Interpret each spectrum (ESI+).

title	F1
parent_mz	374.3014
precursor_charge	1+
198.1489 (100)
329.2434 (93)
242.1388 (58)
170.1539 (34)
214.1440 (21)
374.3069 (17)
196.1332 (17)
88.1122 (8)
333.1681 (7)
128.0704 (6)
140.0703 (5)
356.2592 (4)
Best ion formula, uncertain: C19H40N3O4+. Estimated probability 0.55. It comes off at 6.9 min.

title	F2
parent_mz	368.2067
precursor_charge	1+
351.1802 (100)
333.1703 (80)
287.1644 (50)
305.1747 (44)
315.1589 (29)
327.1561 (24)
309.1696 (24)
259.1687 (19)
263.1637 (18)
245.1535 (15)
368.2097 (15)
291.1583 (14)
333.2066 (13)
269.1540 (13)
Likely formula C19H26O6 ([M+NH4]+, ion C19H30NO6+). This scan alone may not settle the call. Estimated probability 0.92. It comes off at 7.6 min.

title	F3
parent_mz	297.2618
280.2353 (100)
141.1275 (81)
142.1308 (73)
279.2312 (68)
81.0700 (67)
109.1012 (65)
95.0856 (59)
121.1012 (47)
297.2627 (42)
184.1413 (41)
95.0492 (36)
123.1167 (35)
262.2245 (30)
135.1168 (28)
Composition C18H34NO2+; not identified further. What was isolated is the M+1 isotope of that ion. Estimated probability 0.96. It comes off at 10.3 min.

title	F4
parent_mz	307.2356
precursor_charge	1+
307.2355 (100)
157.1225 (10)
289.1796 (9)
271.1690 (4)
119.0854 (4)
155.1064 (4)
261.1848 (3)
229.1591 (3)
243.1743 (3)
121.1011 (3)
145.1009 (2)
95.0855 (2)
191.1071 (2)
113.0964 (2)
Likely formula C16H32N2O2 ([M+Na]+, ion C16H32N2NaO2+). This ion alone may not settle the call. Estimated probability 0.81. It comes off at 8.2 min.

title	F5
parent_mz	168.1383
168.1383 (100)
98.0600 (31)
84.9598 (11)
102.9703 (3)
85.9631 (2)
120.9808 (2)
Best ion formula, uncertain: C10H18NO+. Possibly formed in the source. Estimated probability 0.70. It comes off at 8.3 min.

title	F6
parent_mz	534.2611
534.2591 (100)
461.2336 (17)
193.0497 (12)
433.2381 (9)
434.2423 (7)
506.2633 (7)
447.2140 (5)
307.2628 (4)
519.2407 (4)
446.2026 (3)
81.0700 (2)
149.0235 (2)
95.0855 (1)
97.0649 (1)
By mass alone: 97.0649 C6H9O+, 95.0855 C7H11+, 81.0700 C6H9+. It comes off at 11.6 min.

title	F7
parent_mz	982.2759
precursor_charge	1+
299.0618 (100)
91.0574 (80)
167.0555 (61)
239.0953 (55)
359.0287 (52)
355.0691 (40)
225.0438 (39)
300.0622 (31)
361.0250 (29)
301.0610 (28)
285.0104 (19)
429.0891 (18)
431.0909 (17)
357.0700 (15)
Likely siloxane background ion. Estimated probability 0.95. It comes off at 12.0 min.

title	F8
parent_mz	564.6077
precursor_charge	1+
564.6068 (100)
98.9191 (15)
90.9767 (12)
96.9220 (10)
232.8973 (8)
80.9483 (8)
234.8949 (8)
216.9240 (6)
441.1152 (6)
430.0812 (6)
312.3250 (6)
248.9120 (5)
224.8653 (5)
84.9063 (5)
Likely inorganic or metal-containing ion. Estimated probability 0.65. It comes off at 13.1 min.

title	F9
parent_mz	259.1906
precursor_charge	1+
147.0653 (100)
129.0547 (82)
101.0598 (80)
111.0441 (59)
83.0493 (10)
[M+H]+ of C14H26O4; probably Mono(2-ethylhexyl) adipate, CCCCC(CC)COC(=O)CCCCC(=O)O or a near isomer. Class: Fatty Acyls. Estimated probability 0.81. It comes off at 10.1 min.
Ranked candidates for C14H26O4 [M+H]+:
40% Mono(2-ethylhexyl) adipate, CCCCC(CC)COC(=O)CCCCC(=O)O
4% Diisobutyl adipate, CC(C)COC(=O)CCCCC(=O)OCC(C)C
56% none of these

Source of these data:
Source given for the study: environmental samples
MS platform: Q Exactive
Study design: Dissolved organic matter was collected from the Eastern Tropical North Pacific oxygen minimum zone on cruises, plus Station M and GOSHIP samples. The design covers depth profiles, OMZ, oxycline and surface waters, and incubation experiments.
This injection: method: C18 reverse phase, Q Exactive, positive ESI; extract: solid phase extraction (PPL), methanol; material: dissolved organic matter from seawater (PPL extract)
Data set: Lab ETNP 2017 and 2018
MassIVE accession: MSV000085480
